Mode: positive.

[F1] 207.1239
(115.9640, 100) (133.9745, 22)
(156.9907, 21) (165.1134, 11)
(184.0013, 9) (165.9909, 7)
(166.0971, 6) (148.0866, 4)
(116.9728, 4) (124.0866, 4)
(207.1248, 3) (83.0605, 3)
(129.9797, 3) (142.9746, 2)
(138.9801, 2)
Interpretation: Composition C10H15N4O+; not identified further. This ion alone may not settle the call. Much of the strong signal is not assigned to this ion. tR 9.5 min.

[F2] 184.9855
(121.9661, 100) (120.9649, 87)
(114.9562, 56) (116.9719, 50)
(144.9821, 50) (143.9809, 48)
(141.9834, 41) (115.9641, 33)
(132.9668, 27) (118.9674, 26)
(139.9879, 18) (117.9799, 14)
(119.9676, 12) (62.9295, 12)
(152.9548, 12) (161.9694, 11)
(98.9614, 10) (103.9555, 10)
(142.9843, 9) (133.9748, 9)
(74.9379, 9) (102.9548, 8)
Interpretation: Likely inorganic or metal-containing ion. (p = 0.80). tR 9.5 min.

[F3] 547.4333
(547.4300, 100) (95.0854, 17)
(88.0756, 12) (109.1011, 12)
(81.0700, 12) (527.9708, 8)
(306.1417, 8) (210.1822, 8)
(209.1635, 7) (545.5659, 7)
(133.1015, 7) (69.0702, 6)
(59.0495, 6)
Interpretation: Best ion formula, uncertain: C32H60NaO5+. tR 9.4 min.
Peak assignments: m/z 59.0495 C3H7O+ | m/z 69.0702 C5H9+ | m/z 81.0700 C6H9+ | m/z 95.0854 C7H11+ | m/z 109.1011 C8H13+ | m/z 133.1015 C10H13+ | m/z 547.4300 C32H60NaO5+ precursor

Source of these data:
Species: Mus musculus
MS platform: Q Exactive
Extract: methanol-water (4:1)
Strain: C57BL/6N
Health: healthy
Material: serum
Method: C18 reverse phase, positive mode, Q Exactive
Treatment: control (no sleep deprivation)
Dataset: ONR Primary - plasma
